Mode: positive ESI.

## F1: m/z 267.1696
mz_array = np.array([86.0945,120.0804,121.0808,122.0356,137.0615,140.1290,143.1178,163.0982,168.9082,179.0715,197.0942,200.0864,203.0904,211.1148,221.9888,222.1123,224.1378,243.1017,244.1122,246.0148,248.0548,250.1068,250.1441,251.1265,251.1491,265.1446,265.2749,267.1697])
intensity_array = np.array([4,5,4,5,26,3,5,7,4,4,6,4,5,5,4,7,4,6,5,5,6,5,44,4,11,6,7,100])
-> Ion formula C14H23N2O3+; adduct and structure open. A better scan would help confirm this. Eluted at 43 s.

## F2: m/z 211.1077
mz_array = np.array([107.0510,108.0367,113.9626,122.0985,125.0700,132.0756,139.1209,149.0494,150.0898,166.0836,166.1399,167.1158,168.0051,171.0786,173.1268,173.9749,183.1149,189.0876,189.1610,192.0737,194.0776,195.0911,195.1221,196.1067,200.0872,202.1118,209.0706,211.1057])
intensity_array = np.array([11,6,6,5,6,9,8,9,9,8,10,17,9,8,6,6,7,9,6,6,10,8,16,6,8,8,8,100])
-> Ion formula probably C10H15N2O3+. Eluted at 69 s.

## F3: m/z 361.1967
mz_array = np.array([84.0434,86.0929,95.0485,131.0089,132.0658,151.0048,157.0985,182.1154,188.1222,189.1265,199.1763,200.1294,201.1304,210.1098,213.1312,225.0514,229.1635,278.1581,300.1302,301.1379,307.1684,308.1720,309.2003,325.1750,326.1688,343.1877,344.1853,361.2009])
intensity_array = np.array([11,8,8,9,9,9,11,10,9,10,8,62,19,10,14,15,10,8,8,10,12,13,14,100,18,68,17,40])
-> Losses from the precursor: 2 H2O to 325.1750. By mass alone: 95.0485 C6H7O+, 84.0434 C4H6NO+. Eluted at 93 s.

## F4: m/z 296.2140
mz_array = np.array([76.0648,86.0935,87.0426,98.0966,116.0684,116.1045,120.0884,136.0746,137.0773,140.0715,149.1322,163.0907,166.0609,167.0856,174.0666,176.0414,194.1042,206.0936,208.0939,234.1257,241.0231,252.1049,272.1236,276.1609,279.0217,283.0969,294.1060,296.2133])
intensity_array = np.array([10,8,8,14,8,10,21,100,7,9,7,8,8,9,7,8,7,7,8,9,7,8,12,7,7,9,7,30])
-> By mass alone: 149.1322 C11H17+, 98.0966 C6H12N+. Eluted at 144 s.

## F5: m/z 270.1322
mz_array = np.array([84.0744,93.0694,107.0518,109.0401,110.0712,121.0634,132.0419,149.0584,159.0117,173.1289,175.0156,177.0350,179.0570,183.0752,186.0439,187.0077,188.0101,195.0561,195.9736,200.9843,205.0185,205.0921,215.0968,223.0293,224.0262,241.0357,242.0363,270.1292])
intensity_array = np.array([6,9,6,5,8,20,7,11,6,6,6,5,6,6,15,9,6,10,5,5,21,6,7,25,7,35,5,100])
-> Ion formula probably C11H21NNaO5+. Another ion of the same compound would help confirm this. Eluted at 147 s.

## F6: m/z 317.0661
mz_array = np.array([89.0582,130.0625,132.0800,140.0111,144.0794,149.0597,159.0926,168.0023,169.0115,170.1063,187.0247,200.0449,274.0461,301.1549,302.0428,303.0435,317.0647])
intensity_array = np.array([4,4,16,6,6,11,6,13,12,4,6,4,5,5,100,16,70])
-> Ion formula C16H13O7+; adduct and structure open. Eluted at 156 s.

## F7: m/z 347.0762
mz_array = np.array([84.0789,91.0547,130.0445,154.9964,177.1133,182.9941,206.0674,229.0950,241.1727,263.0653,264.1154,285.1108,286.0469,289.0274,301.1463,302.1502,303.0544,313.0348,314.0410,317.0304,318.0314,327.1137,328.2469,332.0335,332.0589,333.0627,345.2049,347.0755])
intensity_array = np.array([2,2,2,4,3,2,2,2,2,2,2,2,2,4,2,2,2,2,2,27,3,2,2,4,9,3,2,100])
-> Ion C17H15O8+, likely [M+H]+ of C17H14O8; structure open. Eluted at 158 s.

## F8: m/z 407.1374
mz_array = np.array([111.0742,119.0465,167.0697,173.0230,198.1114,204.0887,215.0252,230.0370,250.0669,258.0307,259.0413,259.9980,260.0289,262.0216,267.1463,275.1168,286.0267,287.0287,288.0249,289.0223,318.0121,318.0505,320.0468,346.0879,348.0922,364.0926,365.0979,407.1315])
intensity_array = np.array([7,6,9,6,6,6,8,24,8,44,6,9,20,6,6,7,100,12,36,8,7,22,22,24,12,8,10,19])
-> Ion formula probably C20H24ClN2O5+. Some main peaks are unassigned, so the spectrum may be mixed. Eluted at 175 s.

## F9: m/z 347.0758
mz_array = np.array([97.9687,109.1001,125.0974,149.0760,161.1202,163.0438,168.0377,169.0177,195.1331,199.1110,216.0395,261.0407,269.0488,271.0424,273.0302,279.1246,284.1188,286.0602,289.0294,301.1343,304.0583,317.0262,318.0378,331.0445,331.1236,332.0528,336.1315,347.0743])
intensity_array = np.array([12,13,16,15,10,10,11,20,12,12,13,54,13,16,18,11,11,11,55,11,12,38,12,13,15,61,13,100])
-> Ion C17H15O8+, likely [M+H]+ of C17H14O8; structure open. Eluted at 188 s.

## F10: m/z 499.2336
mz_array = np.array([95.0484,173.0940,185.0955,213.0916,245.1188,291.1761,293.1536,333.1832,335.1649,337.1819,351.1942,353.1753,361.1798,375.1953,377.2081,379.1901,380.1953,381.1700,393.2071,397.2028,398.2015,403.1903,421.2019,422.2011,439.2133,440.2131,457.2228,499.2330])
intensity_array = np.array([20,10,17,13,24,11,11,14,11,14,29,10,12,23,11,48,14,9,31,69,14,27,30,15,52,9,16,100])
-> Losses from the precursor: C6H10O4 to 353.1753. By mass alone: 95.0484 C6H7O+. Formula candidates: C23H40NaO8S+ (score 0.10, explains 92%). Eluted at 204 s.

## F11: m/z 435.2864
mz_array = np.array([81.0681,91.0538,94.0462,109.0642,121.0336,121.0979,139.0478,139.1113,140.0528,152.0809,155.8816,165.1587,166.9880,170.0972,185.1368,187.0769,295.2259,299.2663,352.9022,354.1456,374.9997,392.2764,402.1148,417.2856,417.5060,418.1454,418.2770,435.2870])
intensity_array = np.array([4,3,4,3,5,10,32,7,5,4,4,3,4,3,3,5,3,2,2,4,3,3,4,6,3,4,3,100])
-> By mass alone: 152.0809 C7H10N3O+, 139.1113 C9H15O+, 109.0642 C7H9O+, 91.0538 C7H7+. Eluted at 213 s.

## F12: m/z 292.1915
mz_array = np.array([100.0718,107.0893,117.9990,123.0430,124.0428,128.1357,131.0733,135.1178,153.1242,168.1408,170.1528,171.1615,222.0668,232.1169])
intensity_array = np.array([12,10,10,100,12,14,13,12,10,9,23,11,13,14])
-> By mass alone: 170.1528 C10H20NO+. Formula candidates: C17H26NO3+ (score 0.36, explains 33%). Eluted at 214 s.

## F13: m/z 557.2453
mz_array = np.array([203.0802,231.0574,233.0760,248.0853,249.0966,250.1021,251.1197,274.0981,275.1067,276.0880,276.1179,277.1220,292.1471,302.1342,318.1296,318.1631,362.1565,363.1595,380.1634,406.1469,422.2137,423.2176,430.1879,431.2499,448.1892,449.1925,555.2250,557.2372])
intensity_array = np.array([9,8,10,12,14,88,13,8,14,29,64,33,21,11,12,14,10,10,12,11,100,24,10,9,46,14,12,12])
ion = ["C11H11N2O2+","","C17H10F+","C17H11FN+","","C17H13FN+","","","C16H16FO3+","C17H12N2O2+•","C19H15FN+","","C20H19FN+","","","C22H21FN+","","C20H24FO5+ (C13H10N2 lost)","","C27H19FN2O+•","C29H27FN2+•","","","","","","","precursor"]
-> Ion C33H34FN2O5+, likely [M+H]+ of C33H33FN2O5; structure open. Likely class: Pyrroles. (p = 0.90). Eluted at 214 s.
Candidates for C33H33FN2O5 [M+H]+, with the chance of each: O-Hydroxyatorvastatin lactone, CC(C)c1c(C(=O)Nc2ccccc2O)c(-c2ccccc2)c(-c2ccc(F)cc2)n1CCC1CC(O)CC(=O)O1 (0.30) | P-Hydroxyatorvastatin lactone, CC(C)c1c(C(=O)Nc2ccc(O)cc2)c(-c2ccccc2)c(-c2ccc(F)cc2)n1CCC1CC(O)CC(=O)O1 (0.21) | something else (0.49)

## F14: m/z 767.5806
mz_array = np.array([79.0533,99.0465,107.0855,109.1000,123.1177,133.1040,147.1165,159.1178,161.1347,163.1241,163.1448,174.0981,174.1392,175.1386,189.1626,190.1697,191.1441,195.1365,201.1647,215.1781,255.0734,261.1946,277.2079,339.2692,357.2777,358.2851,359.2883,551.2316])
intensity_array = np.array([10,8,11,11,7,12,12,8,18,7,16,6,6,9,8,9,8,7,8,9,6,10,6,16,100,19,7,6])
ion = ["C6H7+","","C8H11+","C8H13+","","","C11H15+","","","","","","","","C14H21+","","","C12H19O2+","","C16H23+","","","","","C24H37O2+","C24H38O2+•","",""]
-> Tentatively CC(CCC(=O)OC1CCC2(C)C(C1)CC(O)C1C2CCC2(C)C(C(C)CCC(=O)O)CCC12)C1CCC2C3C(O)CC4CC(O)CCC4(C)C3CCC12C or a related isomer (C48H78O7, [M+H]+). Likely class: Steroids and steroid derivatives. (p = 0.50). Eluted at 219 s.
Candidates for C48H78O7 [M+H]+, with the chance of each: CC(CCC(=O)OC1CCC2(C)C(C1)CC(O)C1C2CCC2(C)C(C(C)CCC(=O)O)CCC12)C1CCC2C3C(O)CC4CC(O)CCC4(C)C3CCC12C (0.10) | CC(CCC(=O)OC1CCC2(C)C(CCC3C2CC(O)C2(C)C(C(C)CCC(=O)O)CCC32)C1)C1CCC2C3CCC4CC(O)CCC4(C)C3CC(O)C12C (0.04) | something else (0.86)

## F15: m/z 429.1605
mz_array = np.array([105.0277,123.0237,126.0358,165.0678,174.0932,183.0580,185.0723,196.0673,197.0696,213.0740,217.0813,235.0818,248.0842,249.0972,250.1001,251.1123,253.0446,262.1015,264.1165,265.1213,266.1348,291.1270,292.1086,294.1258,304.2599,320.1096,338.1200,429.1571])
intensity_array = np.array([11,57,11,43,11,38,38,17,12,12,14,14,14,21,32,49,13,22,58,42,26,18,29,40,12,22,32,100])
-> Losses from the precursor: C6H12O6 to 249.0972. Eluted at 252 s.

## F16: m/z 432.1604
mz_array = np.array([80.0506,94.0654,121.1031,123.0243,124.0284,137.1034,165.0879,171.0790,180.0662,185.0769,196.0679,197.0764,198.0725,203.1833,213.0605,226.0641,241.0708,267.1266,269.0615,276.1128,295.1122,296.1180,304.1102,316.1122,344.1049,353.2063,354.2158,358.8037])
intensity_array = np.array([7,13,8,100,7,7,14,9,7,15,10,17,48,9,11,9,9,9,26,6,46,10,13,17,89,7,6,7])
ion = ["C2H7FNO+","","","C7H4FO+","","","","C12H11O+","C6H11FNO4+","","C14H9F+•","","","","","","","","","","C19H16FO2+ (C7H7NO2 lost)","","C23H14N+ (C3H9FO4 lost)","C21H15FNO+ (C5H8O3 lost)","C25H14NO+ (CH9FO3 lost)","","",""]
-> Ion formula probably C26H23FNO4+. (p = 0.67). Eluted at 282 s.
Candidates, with the chance of each: CC(C)C(=O)C1(C(=O)Nc2ccccc2)OC1(C(=O)c1ccc(F)cc1)c1ccccc1 as [M+H]+ (0.27) | CC(C)C1(O)OC(O)(c2ccc(F)cc2)C2(c3ccccc3)OC12C(=O)Nc1ccccc1 as [M+H-H2O]+ (0.04) | something else (0.69)

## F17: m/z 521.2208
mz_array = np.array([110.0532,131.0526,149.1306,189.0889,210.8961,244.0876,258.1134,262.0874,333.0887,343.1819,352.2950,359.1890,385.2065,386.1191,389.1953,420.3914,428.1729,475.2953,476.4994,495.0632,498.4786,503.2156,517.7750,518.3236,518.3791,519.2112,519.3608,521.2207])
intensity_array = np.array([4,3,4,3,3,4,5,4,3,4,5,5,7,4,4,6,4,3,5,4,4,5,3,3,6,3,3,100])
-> Ion formula C31H31FN2NaO3+; adduct and structure open. Another ion of the same compound would help confirm this. Eluted at 290 s.

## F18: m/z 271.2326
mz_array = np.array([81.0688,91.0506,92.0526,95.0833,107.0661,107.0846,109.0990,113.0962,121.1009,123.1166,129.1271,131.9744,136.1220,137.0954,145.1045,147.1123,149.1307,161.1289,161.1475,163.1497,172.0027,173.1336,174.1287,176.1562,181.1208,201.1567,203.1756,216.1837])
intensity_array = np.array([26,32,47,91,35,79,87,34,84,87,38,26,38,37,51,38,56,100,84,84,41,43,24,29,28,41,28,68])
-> Unassigned. Eluted at 295 s.

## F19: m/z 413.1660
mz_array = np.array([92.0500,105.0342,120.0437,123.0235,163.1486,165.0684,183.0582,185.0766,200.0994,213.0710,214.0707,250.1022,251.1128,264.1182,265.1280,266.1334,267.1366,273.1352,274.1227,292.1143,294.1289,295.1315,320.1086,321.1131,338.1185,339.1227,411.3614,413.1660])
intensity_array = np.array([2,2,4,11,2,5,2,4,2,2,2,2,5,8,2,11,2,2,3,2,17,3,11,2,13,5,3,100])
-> Losses from the precursor: C6H10O5 to 251.1128. Eluted at 304 s.

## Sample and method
Organism or sample type: Homo sapiens
Acquired on: maXis
Clinical group: healthy
Extract: methanol-water (1:1)
Method: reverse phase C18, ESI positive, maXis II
Material: feces
Project: twin study
